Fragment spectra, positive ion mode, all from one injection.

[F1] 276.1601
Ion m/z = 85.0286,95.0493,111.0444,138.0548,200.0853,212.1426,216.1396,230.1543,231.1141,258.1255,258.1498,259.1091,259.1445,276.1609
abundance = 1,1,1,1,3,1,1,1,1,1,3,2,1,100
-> Best ion formula, uncertain: C16H22NO3+. Estimated probability 0.58. Eluted at 0.8 min.
Peak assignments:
  m/z 85.0286 C4H5O2+
  m/z 95.0493 C6H7O+
  m/z 111.0444 C6H7O2+
  m/z 138.0548 C7H8NO2+
  m/z 212.1426 C15H18N+
  m/z 230.1543 C15H20NO+
  m/z 258.1255 C16H18O3+•
  m/z 258.1498 C16H20NO2+
  m/z 276.1609 C16H22NO3+ precursor

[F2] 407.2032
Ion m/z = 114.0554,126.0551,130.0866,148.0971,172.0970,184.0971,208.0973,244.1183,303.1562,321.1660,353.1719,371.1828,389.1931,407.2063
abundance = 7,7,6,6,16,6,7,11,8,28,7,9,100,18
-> Neutral losses: H2O to 389.1931. Ranked ion formulas (unconfirmed): C17H31N2O9+ (100% of fragment height). The first would be C17H30N2O9 as [M+H]+. Under C17H31N2O9+: fragment formulas: 389.1931 C17H29N2O8+, 371.1828 C17H27N2O7+, 353.1719 C17H25N2O6+, 321.1660 C13H25N2O7+, 303.1562 C13H23N2O6+, 244.1183 C11H18NO5+, 208.0973 C11H14NO3+, 184.0971 C9H14NO3+, 172.0970 C8H14NO3+, 148.0971 C6H14NO3+, 130.0866 C6H12NO2+, 126.0551 C6H8NO2+, 114.0554 C5H8NO2+. Eluted at 0.9 min.

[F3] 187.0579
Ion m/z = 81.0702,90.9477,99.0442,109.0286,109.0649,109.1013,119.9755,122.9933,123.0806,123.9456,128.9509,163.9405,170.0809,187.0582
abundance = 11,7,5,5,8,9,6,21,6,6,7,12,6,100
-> Ion formula C6H12NaO5+; adduct and structure open. This scan alone may not settle the call. Eluted at 0.9 min.

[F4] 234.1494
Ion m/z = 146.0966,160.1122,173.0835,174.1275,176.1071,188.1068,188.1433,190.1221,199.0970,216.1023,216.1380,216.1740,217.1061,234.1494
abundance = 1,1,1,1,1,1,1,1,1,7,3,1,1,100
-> Ion formula C14H20NO2+; adduct and structure open. Eluted at 0.7 min.

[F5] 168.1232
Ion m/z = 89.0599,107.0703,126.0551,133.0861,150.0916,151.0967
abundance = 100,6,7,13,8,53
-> Likely Triethylene glycol, OCCOCCOCCO (C6H14O4, [M+NH4]+). Class: Organooxygen compounds. Estimated probability 0.81. Eluted at 0.9 min.
Peak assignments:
  m/z 89.0599 C4H9O2+ (piece *CCOCCO)
  m/z 107.0703 C4H11O3+ (piece *OCCOCCO)
  m/z 151.0967 C6H15O4+
Structure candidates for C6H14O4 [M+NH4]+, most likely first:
  0.81 Triethylene glycol, OCCOCCOCCO
  0.19 something else

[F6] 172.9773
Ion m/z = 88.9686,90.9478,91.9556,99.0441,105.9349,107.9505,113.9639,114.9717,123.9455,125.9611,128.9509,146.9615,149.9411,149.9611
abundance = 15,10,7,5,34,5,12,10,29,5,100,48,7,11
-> Likely inorganic or metal-containing ion. Estimated probability 0.80. Eluted at 0.9 min.

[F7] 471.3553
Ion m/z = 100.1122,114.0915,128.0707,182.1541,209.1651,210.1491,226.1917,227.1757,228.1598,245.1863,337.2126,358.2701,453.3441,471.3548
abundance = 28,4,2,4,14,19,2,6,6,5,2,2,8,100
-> [M+H]+ of C24H46N4O5; a weak lead is NCCCCCCNC(=O)CCCCC(=O)NCCCCCCNC(=O)CCCCC(=O)O or something close to it. Estimated probability 0.52. Eluted at 0.7 min.
Peak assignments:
  m/z 100.1122 C6H14N+
  m/z 114.0915 C6H12NO+
  m/z 128.0707 C6H10NO2+
  m/z 182.1541 C11H20NO+
  m/z 209.1651 C12H21N2O+
  m/z 210.1491 C12H20NO2+
  m/z 226.1917 C12H24N3O+
  m/z 227.1757 C12H23N2O2+
  m/z 228.1598 C12H22NO3+
  m/z 245.1863 C12H25N2O3+
  m/z 358.2701 C18H36N3O4+
  m/z 453.3441 C24H45N4O4+
  m/z 471.3548 C24H47N4O5+ precursor
Structure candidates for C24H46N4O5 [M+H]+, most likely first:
  0.23 NCCCCCCNC(=O)CCCCC(=O)NCCCCCCNC(=O)CCCCC(=O)O
  0.77 something else

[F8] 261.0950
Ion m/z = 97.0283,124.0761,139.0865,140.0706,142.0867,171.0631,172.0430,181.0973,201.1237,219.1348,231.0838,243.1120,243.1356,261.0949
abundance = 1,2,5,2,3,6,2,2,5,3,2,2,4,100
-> Neutral losses: CH2O to 231.0838. Small ions: 142.0867 C7H12NO2+, 140.0706 C7H10NO2+, 139.0865 C7H11N2O+, 124.0761 C7H10NO+, 97.0283 C5H5O2+. Eluted at 0.9 min.

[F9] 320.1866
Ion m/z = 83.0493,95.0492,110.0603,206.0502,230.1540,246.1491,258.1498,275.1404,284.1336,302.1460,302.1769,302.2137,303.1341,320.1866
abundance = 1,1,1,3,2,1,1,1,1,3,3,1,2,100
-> Best ion formula, uncertain: C18H26NO4+. This scan alone may not settle the call. Estimated probability 0.78. Eluted at 0.8 min.
Peak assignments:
  m/z 83.0493 C5H7O+
  m/z 95.0492 C6H7O+
  m/z 110.0603 C6H8NO+
  m/z 230.1540 C15H20NO+
  m/z 246.1491 C15H20NO2+
  m/z 258.1498 C16H20NO2+
  m/z 320.1866 C18H26NO4+ precursor

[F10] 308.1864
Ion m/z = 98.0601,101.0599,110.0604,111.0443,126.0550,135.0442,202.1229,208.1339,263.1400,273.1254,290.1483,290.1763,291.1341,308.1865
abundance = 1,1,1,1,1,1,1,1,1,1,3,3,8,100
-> Best ion formula, uncertain: C17H26NO4+. This scan alone may not settle the call. Estimated probability 0.88. Eluted at 0.8 min.
Peak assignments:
  m/z 98.0601 C5H8NO+
  m/z 101.0599 C5H9O2+
  m/z 110.0604 C6H8NO+
  m/z 111.0443 C6H7O2+
  m/z 126.0550 C6H8NO2+
  m/z 135.0442 C8H7O2+
  m/z 202.1229 C13H16NO+
  m/z 208.1339 C12H18NO2+
  m/z 290.1763 C17H24NO3+
  m/z 308.1865 C17H26NO4+ precursor

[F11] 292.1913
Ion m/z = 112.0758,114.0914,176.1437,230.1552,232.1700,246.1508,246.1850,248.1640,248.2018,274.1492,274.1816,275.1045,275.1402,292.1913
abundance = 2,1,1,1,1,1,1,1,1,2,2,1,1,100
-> Best ion formula, uncertain: C17H26NO3+. Eluted at 0.7 min.

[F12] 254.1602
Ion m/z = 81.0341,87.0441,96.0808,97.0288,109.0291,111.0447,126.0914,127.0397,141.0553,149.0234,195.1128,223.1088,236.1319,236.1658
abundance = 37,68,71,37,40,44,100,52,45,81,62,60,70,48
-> Ion formula C10H24NO6+; adduct and structure open. This scan alone may not settle the call. Estimated probability 0.91. Eluted at 0.8 min.
Peak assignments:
  m/z 81.0341 C5H5O+
  m/z 87.0441 C4H7O2+
  m/z 97.0288 C5H5O2+
  m/z 109.0291 C6H5O2+
  m/z 111.0447 C6H7O2+
  m/z 127.0397 C6H7O3+
  m/z 141.0553 C7H9O3+

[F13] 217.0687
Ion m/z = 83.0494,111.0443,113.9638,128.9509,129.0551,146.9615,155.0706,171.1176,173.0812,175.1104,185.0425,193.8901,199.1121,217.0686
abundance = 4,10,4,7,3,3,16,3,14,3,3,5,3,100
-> Ion formula C7H14NaO6+; adduct and structure open. This scan alone may not settle the call. Eluted at 0.9 min.

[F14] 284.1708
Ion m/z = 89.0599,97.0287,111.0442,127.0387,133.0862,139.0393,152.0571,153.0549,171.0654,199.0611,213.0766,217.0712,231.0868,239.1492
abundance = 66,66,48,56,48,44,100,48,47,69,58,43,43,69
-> Best ion formula, uncertain: C11H26NO7+. Another ion of the same compound would help confirm this. Estimated probability 0.72. Eluted at 0.9 min.
Peak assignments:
  m/z 89.0599 C4H9O2+
  m/z 97.0287 C5H5O2+
  m/z 111.0442 C6H7O2+
  m/z 127.0387 C6H7O3+
  m/z 139.0393 C7H7O3+
  m/z 153.0549 C8H9O3+
  m/z 171.0654 C8H11O4+
  m/z 239.1492 C10H23O6+

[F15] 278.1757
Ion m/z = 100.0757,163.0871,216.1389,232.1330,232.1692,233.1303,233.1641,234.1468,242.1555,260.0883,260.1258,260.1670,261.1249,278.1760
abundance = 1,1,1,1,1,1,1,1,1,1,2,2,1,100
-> Likely formula C16H23NO3 ([M+H]+, ion C16H24NO3+). Eluted at 0.7 min.

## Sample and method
Source given for the study: environmental samples
Instrument: Q Exactive
Study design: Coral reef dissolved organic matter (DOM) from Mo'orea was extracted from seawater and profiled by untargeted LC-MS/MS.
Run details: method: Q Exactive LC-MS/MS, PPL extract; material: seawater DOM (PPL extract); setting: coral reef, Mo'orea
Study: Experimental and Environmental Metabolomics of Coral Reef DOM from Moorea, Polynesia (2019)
